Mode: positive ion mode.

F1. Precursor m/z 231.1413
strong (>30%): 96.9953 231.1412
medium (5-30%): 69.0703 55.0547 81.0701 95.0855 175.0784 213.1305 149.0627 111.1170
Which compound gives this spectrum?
Ion formula probably C12H23O2S+. The call may need more than this one scan. RT = 7.8 min

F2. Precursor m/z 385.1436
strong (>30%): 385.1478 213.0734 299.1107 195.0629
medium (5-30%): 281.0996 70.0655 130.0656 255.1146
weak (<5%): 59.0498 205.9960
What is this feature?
Fragments with one fitting formula: 130.0656 C9H8N+, 70.0655 C4H8N+, 59.0498 C3H7O+. RT = 7.8 min

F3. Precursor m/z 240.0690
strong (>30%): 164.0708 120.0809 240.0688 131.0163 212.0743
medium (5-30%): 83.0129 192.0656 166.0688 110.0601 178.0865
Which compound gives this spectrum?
Ion formula probably C11H14NO3S+. RT = 6.4 min.
Ranked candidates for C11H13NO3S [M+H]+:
- CSCCC1C(=O)OCc2ccc(C=O)n21: 0.10
- other: 0.90
Peak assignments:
- 240.0688 precursor
- 212.0743 C10H14NO2S+
- 192.0656 C10H10NO3+
- 178.0865 C10H12NO2+
- 166.0688 C9H12NS+
- 164.0708 C9H10NO2+
- 131.0163 C5H7O2S+
- 120.0809 C8H10N+
- 110.0601 C6H8NO+
- 83.0129 C4H3O2+

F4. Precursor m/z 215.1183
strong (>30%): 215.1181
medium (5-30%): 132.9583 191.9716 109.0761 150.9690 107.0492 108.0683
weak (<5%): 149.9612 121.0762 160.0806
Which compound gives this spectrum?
Ion C13H15N2O+, likely [M+H]+ of C13H14N2O; structure open. RT = 7.4 min

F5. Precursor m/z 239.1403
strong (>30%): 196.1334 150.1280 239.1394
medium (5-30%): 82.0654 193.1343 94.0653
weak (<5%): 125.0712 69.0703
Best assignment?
Ranked ion formulas (unconfirmed): C12H19N2O3+ (score 0.78, explains 93%). Top candidate: [M+H]+ of C12H18N2O3. If C12H19N2O3+: peaks explained: 196.1334 C11H18NO2+, 193.1343 C11H17N2O+, 150.1280 C10H16N+, 125.0712 C6H9N2O+, 94.0653 C6H8N+, 82.0654 C5H8N+, 69.0703 C5H9+. Neutral losses: HNCO to 196.1334. RT = 7.5 min

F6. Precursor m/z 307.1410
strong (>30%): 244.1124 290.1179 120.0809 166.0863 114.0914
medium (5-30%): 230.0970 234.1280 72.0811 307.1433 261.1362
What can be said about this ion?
Fragments with one fitting formula: 120.0809 C8H10N+, 114.0914 C6H12NO+, 72.0811 C4H10N+. Often a marker: 120.0809 (phenylalanine immonium); isomers are possible. RT = 7.1 min

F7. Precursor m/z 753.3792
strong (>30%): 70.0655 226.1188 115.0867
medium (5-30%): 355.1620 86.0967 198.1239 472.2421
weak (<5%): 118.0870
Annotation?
Ion C33H53N8O12+, likely [M+H]+ of C33H52N8O12; structure open. RT = 6.1 min.
Ranked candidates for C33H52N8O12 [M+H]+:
- CC(C)CC(NC(=O)CNC(=O)C1CCC(=O)N1)C(=O)N1CCCC1C(=O)NC(CCC(N)=O)C(=O)NC(CCC(=O)O)C(=O)NC(C(=O)O)C(C)C (in silico): 0.06
- CCC(C)C(NC(=O)CNC(=O)C1CCC(=O)N1)C(=O)N1CCCC1C(=O)NC(CCC(N)=O)C(=O)NC(CCC(=O)O)C(=O)NC(C(=O)O)C(C)C (in silico): 0.04
- other: 0.90
Peak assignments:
- 226.1188 C10H16N3O3+
- 198.1239 C9H16N3O2+
- 118.0870 C5H12NO2+
- 115.0867 C5H11N2O+
- 86.0967 C5H12N+
- 70.0655 C4H8N+

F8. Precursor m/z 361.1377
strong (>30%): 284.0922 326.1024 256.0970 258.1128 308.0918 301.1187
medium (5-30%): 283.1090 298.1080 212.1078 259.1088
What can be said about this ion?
Not annotated. RT = 6.4 min

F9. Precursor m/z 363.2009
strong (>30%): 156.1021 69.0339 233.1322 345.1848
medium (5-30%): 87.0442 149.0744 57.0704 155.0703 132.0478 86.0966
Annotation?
Fragments with one fitting formula: 156.1021 C8H14NO2+, 155.0703 C8H11O3+, 87.0442 C4H7O2+, 86.0966 C5H12N+, 69.0339 C4H5O+, 57.0704 C4H9+. RT = 7.8 min

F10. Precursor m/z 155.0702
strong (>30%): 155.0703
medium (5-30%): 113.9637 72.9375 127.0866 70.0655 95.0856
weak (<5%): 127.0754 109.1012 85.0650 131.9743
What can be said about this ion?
Neutral losses: CO to 127.0754. Fragments with one fitting formula: 127.0754 C7H11O2+, 95.0856 C7H11+, 85.0650 C5H9O+. RT = 6.8 min

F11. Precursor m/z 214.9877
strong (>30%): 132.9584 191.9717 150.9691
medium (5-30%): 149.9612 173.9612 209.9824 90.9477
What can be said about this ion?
Reads as inorganic or metal-containing ion. RT = 6.2 min

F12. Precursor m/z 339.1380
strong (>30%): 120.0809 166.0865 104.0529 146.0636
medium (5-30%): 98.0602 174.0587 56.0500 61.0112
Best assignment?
[M+H]+ of C16H22N2O4S; probably N-acetyl-methionyl-phenylalanine, CSCCC(NC(C)=O)C(=O)NC(Cc1ccccc1)C(=O)O or a near isomer. RT = 7.3 min.
Ranked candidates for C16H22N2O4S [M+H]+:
- N-acetyl-methionyl-phenylalanine, CSCCC(NC(C)=O)C(=O)NC(Cc1ccccc1)C(=O)O: 0.78
- other: 0.22
Peak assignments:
- 174.0587 C7H12NO2S+
- 166.0865 C9H12NO2+
- 146.0636 C6H12NOS+
- 120.0809 C8H10N+
- 104.0529 C4H10NS+
- 98.0602 C5H8NO+
- 61.0112 C2H5S+
- 56.0500 C3H6N+

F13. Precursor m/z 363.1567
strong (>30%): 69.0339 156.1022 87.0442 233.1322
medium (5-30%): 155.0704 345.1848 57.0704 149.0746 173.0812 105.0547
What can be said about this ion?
Fragments with one fitting formula: 156.1022 C8H14NO2+, 155.0704 C8H11O3+, 105.0547 C4H9O3+, 87.0442 C4H7O2+, 69.0339 C4H5O+, 57.0704 C4H9+. RT = 7.8 min

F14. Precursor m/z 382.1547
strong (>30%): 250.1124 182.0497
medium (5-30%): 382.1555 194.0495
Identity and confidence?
[M+H]+ of C16H23N5O4S, probably CSc1nc(NCC=C(C)C)c2ncn(C3OC(CO)C(O)C3O)c2n1. RT = 7.0 min.
Ranked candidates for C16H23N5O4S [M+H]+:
- CSc1nc(NCC=C(C)C)c2ncn(C3OC(CO)C(O)C3O)c2n1: 0.74
- other: 0.26
Peak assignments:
- 382.1555 precursor
- 250.1124 C11H16N5S+ from *n1cnc2c(NCC=C(C)C)nc(SC)nc21
- 194.0495 C7H8N5S+
- 182.0497 C6H8N5S+

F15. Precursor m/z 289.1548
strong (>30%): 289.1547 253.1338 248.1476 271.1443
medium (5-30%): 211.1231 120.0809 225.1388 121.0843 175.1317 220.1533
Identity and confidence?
Ion C16H21N2O3+, likely [M+H]+ of C16H20N2O3; structure open. RT = 6.9 min.
Ranked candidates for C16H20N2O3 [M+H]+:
- OCC(O)C(O)Cc1cnc(CCc2ccccc2)cn1 (in silico): 0.14
- OC1Cn2cc(CCCc3ccccc3)nc2C(O)C1O: 0.08
- OCC1C(O)C(O)Cc2nc(CCc3ccccc3)cn21: 0.03
- other: 0.75
Peak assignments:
- 289.1547 precursor
- 271.1443 C16H19N2O2+
- 253.1338 C16H17N2O+
- 225.1388 C15H17N2+
- 211.1231 C14H15N2+
- 120.0809 C8H10N+

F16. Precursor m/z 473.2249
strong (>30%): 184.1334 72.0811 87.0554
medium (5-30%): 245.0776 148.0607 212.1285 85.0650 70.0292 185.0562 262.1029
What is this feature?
Ion formula probably C20H33N4O9+. The call may need more than this one scan. RT = 7.2 min.
Peak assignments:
- 262.1029 C9H16N3O6+
- 245.0776 C9H13N2O6+
- 212.1285 C11H18NO3+
- 185.0562 C7H9N2O4+
- 184.1334 C10H18NO2+
- 148.0607 C5H10NO4+
- 87.0554 C3H7N2O+
- 85.0650 C5H9O+
- 72.0811 C4H10N+
- 70.0292 C3H4NO+

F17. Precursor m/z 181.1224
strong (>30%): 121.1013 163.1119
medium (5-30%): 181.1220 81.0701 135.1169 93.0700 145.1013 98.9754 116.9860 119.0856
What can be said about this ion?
Ion C11H17O2+, likely [M+H]+ of C11H16O2; structure open. RT = 6.5 min.
Peak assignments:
- 181.1220 precursor
- 163.1119 C11H15O+
- 145.1013 C11H13+
- 135.1169 C10H15+
- 121.1013 C9H13+
- 119.0856 C9H11+
- 93.0700 C7H9+
- 81.0701 C6H9+

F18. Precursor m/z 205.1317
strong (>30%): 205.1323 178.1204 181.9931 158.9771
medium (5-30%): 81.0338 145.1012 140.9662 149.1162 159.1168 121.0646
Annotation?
Ion formula C10H18N2NaO+; adduct and structure open. This ion alone may not settle the call. RT = 7.4 min

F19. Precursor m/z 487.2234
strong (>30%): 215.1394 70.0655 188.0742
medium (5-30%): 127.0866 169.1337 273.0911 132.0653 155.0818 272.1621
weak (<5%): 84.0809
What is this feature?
Ranked ion formulas (unconfirmed): C21H35N4O7S+ (score 0.10, explains 92%). Fragments with one fitting formula: 169.1337 C9H17N2O+, 155.0818 C7H11N2O2+, 132.0653 C5H10NO3+, 127.0866 C6H11N2O+, 70.0655 C4H8N+. Often a marker: 70.0655 (proline immonium); isomers are possible. RT = 7.4 min

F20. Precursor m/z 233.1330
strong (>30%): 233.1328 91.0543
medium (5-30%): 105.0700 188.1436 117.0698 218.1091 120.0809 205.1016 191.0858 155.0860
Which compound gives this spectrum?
Neutral losses: C2H4 to 205.1016, C3H6 to 191.0858, C6H6 to 155.0860. Fragments with one fitting formula: 155.0860 C12H11+. RT = 7.7 min

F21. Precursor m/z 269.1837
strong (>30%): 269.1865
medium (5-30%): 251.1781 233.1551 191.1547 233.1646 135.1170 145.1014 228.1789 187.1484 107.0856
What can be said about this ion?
No annotation. RT = 7.2 min

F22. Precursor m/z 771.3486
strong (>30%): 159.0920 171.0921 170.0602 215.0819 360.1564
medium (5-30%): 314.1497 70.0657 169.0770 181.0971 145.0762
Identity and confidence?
Fragments with one fitting formula: 171.0921 C11H11N2+, 159.0920 C10H11N2+, 145.0762 C9H9N2+, 70.0657 C4H8N+. Often a marker: 159.0920 (tryptophan immonium), 70.0657 (proline immonium); isomers are possible. RT = 7.1 min

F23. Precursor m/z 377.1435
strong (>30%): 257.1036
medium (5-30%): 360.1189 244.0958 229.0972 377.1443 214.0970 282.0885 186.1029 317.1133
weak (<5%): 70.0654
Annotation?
[M+H]+ of C17H20N4O6, probably Riboflavin, Cc1cc2nc3c(=O)[nH]c(=O)nc-3n(CC(O)C(O)C(O)CO)c2cc1C. RT = 6.4 min.
Ranked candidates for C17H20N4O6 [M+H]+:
- Riboflavin, Cc1cc2nc3c(=O)[nH]c(=O)nc-3n(CC(O)C(O)C(O)CO)c2cc1C: 0.81
- other: 0.19
Peak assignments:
- 377.1443 precursor
- 360.1189 C17H18N3O6+
- 317.1133 C16H17N2O5+
- 282.0885 C15H12N3O3+
- 257.1036 C13H13N4O2+ from *Cn1c2nc(=O)[nH]c(=O)c-2nc2cc(C)c(C)cc21
- 244.0958 C12H12N4O2+•
- 229.0972 C13H13N2O2+
- 214.0970 C12H12N3O+
- 186.1029 C11H12N3+
- 70.0654 C4H8N+

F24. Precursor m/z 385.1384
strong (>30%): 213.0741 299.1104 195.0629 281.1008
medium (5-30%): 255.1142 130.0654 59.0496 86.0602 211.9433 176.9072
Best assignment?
Fragments with one fitting formula: 130.0654 C9H8N+, 86.0602 C4H8NO+, 59.0496 C3H7O+. Often a marker: 130.0654 (indole methylene); isomers are possible. RT = 7.8 min

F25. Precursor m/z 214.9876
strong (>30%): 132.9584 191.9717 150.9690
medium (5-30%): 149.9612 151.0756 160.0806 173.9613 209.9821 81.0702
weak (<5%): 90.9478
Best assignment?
Reads as inorganic or metal-containing ion. RT = 7.3 min

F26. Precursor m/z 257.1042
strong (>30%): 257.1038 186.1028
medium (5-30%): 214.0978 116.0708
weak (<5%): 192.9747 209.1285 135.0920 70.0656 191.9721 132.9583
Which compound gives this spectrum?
Ion C13H13N4O2+, likely [M+H]+ of C13H12N4O2; structure open. RT = 6.0 min.
Ranked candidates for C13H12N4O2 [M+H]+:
- Lumiflavin, Cc1cc2nc3c(O)nc(=O)nc-3n(C)c2cc1C: 0.20
- other: 0.80
Peak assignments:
- 257.1038 precursor
- 214.0978 C12H12N3O+
- 186.1028 C11H12N3+
- 70.0656 C4H8N+

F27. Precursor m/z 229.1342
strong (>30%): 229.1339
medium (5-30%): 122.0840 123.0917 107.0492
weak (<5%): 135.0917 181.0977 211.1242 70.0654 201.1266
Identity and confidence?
Ion C14H17N2O+, likely [M+H]+ of C14H16N2O; structure open. RT = 7.9 min.
Ranked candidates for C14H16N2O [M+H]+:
- 2-(3,6-dimethylpyrazin-2-yl)-1-phenylethanol, Cc1cnc(C)c(CC(O)c2ccccc2)n1: 0.11
- other: 0.89
Peak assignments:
- 229.1339 precursor
- 211.1242 C14H15N2+
- 135.0917 C8H11N2+
- 123.0917 C7H11N2+
- 122.0840 C7H10N2+•
- 107.0492 C7H7O+
- 70.0654 C4H8N+

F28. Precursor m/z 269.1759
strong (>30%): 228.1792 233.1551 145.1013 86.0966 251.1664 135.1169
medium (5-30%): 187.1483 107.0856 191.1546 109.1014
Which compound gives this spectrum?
Neutral losses: H2O to 251.1664, 2 H2O to 233.1551. Fragments with one fitting formula: 135.1169 C10H15+, 109.1014 C8H13+, 107.0856 C8H11+, 86.0966 C5H12N+. Often a marker: 86.0966 (leucine or isoleucine immonium); isomers are possible. RT = 7.2 min

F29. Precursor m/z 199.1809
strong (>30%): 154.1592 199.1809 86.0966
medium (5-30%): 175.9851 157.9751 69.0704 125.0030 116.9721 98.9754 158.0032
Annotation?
Ion formula probably C11H23N2O+. May be an in-source fragment. RT = 7.2 min.
Peak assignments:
- 199.1809 precursor
- 154.1592 C10H20N+
- 86.0966 C5H12N+
- 69.0704 C5H9+

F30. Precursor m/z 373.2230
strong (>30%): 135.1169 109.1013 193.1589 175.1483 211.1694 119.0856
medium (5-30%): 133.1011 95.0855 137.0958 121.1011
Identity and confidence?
Ion C19H33O7+, likely [M+H]+ of C19H32O7; structure open. RT = 6.6 min.
Ranked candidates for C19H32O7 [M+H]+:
- CC1=CC(=O)CC(C)(C)C1CCC(C)OC1OC(CO)C(O)C(O)C1O: 0.12
- other: 0.88
Peak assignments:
- 211.1694 C13H23O2+
- 193.1589 C13H21O+
- 175.1483 C13H19+
- 137.0958 C9H13O+
- 135.1169 C10H15+
- 133.1011 C10H13+
- 121.1011 C9H13+
- 119.0856 C9H11+
- 109.1013 C8H13+
- 95.0855 C7H11+

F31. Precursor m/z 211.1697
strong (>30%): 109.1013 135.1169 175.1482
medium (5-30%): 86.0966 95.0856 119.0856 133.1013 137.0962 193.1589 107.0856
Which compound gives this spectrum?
Neutral losses: H2O to 193.1589, 2 H2O to 175.1482. Fragments with one fitting formula: 137.0962 C9H13O+, 135.1169 C10H15+, 109.1013 C8H13+, 107.0856 C8H11+, 95.0856 C7H11+. RT = 6.7 min

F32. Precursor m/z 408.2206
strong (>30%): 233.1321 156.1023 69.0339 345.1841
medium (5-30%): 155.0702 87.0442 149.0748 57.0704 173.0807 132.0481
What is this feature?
Fragments with one fitting formula: 156.1023 C8H14NO2+, 87.0442 C4H7O2+, 69.0339 C4H5O+, 57.0704 C4H9+. RT = 7.8 min

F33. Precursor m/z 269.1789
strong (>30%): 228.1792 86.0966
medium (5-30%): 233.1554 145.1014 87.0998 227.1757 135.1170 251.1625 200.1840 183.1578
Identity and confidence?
Fragments with one fitting formula: 135.1170 C10H15+, 86.0966 C5H12N+. Often a marker: 86.0966 (leucine or isoleucine immonium); isomers are possible. RT = 7.3 min

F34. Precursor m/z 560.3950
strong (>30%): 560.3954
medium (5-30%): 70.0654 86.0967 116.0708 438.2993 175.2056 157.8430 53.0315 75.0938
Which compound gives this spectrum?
Ion formula probably C33H54NO6+. This ion alone may not settle the call. RT = 7.1 min.
Peak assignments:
- 560.3954 precursor
- 438.2993 C25H42O6+•
- 116.0708 C5H10NO2+
- 86.0967 C5H12N+
- 70.0654 C4H8N+

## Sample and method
Organism or sample type: Bacteroides thetaiotaomicron
Mass spectrometer: Q Exactive
Method: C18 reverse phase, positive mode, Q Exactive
Medium: PSB
Strain: VPI-5482
Treatment: Fries extract
Extract: C18 SPE, methanol-water (1:1)
Time: 72 h
Dataset: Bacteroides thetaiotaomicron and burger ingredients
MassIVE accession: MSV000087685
